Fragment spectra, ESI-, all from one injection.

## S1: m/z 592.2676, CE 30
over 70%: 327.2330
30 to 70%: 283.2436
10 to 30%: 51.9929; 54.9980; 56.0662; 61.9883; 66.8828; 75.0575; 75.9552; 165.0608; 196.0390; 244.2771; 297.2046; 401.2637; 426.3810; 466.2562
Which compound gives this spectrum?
Tentative composition C28H44NNaO9P-. Another ion of the same compound would help confirm this. Confidence 0.51. tR 202 s.
Annotated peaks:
  283.2436: C21H31-
  297.2046: C15H30NaO4-
  327.2330: C22H31O2-

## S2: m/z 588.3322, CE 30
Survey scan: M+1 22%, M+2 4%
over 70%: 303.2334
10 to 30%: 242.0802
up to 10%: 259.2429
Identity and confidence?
Ion C29H51NO9P-, likely [M+HCOO]- of C28H50NO7P; structure open. Likely class: Glycerophospholipids. Confidence 0.97. tR 196 s.
Annotated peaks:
  242.0802: C7H17NO6P-
  259.2429: C19H31-
  303.2334: C20H31O2-

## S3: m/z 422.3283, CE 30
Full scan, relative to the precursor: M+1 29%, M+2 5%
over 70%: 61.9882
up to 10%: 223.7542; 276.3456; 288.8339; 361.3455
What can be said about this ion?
Tentative composition C25H44NO4-. Confidence 0.68. tR 196 s.

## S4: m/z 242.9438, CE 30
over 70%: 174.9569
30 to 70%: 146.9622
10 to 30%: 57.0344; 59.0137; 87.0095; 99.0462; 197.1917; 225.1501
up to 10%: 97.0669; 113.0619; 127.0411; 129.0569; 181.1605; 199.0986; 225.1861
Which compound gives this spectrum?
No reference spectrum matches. No formula scored well. Small ions: 59.0137 C2H3O2-. The spectrum may be mixed. tR 186 s.

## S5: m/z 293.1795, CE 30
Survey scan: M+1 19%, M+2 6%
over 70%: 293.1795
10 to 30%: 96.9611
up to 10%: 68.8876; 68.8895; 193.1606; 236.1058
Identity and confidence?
Tentative composition C14H29O4S-. Likely class: Organic sulfuric acids and derivatives. Confidence 0.52. tR 201 s.
Chance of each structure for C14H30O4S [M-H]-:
  sodium-tetradecyl-sulfate, CCCCC(CC)CCC(CC(C)C)OS(=O)(=O)O, p=0.37
  Myristyl sulfate, CCCCCCCCCCCCCCOS(=O)(=O)O, p=0.04
  something else, p=0.59
Annotated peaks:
  96.9611: HO4S-
  193.1606: C13H21O-
  293.1795: precursor

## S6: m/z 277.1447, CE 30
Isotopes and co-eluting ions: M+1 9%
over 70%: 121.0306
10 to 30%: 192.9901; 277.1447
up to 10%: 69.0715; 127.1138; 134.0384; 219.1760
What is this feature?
Ion C16H21O4-, likely [M-H]- of C16H22O4; structure open. Likely class: Benzene and substituted derivatives. This scan alone may not settle the call. Confidence 0.92. tR 192 s.
Chance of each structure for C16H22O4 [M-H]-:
  Mono(2-ethylhexyl) terephthalate, CCCCC(CC)COC(=O)c1ccc(C(=O)O)cc1, p=0.21
  3-(2-ethylhexoxycarbonyl)benzoic acid, CCCCC(CC)COC(=O)c1cccc(C(=O)O)c1, p=0.11
  4-(6-methylheptoxycarbonyl)benzoic acid, CC(C)CCCCCOC(=O)c1ccc(C(=O)O)cc1, p=0.03
  something else, p=0.65
Annotated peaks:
  69.0715: C5H9-
  121.0306: C7H5O2-
  127.1138: C8H15O-
  277.1447: precursor

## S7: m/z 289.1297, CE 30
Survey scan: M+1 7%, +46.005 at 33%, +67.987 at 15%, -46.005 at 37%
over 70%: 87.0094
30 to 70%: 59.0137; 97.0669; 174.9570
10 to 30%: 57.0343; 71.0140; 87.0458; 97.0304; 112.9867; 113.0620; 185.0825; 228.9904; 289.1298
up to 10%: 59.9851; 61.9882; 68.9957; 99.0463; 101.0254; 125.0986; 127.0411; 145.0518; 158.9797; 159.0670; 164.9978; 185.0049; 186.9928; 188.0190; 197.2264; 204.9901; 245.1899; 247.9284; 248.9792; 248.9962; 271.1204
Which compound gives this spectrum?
Tentative composition C13H21O7-. Confidence 0.72. tR 184 s.
Annotated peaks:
  57.0343: C3H5O-
  59.0137: C2H3O2-
  71.0140: C3H3O2-
  87.0094: C3H3O3-
  87.0458: C4H7O2-
  97.0304: C5H5O2-
  97.0669: C6H9O-
  99.0463: C5H7O2-
  101.0254: C4H5O3-
  127.0411: C6H7O3-
  159.0670: C7H11O4-
  185.0825: C9H13O4-
  289.1298: precursor

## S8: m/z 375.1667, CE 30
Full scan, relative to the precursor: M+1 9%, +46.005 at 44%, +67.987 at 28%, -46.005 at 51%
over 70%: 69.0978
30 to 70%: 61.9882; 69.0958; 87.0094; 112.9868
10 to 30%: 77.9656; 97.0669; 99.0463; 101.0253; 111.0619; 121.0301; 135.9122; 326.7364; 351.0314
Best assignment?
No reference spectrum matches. No formula scored well. Small ions: 101.0253 C4H5O3-, 87.0094 C3H3O3-. tR 182 s.

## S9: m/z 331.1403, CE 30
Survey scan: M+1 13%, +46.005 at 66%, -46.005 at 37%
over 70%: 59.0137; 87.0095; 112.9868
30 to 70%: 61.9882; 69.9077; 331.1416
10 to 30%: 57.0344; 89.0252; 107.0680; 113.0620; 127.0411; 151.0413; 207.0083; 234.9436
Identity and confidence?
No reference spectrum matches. No formula scored well. Small ions: 89.0252 C3H5O3-, 87.0095 C3H3O3-, 59.0137 C2H3O2-, 57.0344 C3H5O-. tR 191 s.

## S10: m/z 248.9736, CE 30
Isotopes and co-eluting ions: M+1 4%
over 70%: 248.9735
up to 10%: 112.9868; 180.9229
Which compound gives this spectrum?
Reads as inorganic or metal-containing ion. Confidence 0.80. tR 205 s.

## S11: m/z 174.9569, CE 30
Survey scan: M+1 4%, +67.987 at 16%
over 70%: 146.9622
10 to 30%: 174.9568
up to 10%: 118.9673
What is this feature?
Reads as inorganic or metal-containing ion. Confidence 0.80. tR 186 s.

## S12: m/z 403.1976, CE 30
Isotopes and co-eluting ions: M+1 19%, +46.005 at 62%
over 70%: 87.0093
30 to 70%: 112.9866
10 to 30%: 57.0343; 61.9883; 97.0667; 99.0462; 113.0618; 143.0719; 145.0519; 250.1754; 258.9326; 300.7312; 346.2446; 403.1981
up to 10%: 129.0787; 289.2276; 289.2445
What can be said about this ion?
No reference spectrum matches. No formula scored well. Small ions: 143.0719 C7H11O3-, 97.0667 C6H9O-, 87.0093 C3H3O3-, 57.0343 C3H5O-. tR 202 s.

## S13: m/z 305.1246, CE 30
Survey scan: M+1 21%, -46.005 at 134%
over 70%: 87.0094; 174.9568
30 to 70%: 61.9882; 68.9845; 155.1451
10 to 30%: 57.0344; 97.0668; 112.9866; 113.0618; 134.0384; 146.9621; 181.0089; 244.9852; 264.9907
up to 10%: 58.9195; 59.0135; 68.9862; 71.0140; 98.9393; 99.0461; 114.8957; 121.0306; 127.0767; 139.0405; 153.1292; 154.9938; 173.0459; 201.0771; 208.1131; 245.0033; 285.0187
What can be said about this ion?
Tentative composition C13H21O8-. Another ion of the same compound would help confirm this. Some main peaks are unassigned, so the spectrum may be mixed. tR 191 s.

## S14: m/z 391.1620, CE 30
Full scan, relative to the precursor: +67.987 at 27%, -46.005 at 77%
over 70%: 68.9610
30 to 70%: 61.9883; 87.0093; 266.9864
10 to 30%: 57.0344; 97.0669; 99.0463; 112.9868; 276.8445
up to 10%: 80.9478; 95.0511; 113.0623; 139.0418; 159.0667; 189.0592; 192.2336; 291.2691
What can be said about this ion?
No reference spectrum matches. No formula scored well. Small ions: 95.0511 C6H7O-, 87.0093 C3H3O3-, 57.0344 C3H5O-. tR 187 s.

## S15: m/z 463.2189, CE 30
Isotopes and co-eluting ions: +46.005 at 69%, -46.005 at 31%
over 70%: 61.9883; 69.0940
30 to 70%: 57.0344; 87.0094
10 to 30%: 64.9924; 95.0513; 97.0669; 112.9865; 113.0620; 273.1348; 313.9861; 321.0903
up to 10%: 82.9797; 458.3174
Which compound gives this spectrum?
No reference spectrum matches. No formula scored well. Small ions: 87.0094 C3H3O3-, 57.0344 C3H5O-. tR 182 s.

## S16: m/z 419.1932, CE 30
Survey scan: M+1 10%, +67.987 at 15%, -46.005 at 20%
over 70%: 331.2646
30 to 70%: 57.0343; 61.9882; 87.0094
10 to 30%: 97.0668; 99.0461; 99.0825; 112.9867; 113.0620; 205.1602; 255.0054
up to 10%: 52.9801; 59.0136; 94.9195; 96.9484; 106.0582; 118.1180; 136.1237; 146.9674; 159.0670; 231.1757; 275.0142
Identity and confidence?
Tentative composition C19H31O10-. The call may need more than this one scan. tR 186 s.

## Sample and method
Source: Homo sapiens
MS platform: Thermo Q Exactive Orbitrap
Extract: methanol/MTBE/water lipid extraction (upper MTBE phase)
Strain: MiaPaCa-2
Material: pancreatic cancer cells
This injection: chromatography: Reversed phase; Cadenza CD-C18 HPLC column (3.0 μm) 2.0 mm i.d. x 150 mm length (Imtakt, CD025)
Dataset: The effects of cystine limitation stress adaptation (CLSA) to lipidomics changes in pancreatic cancer cells
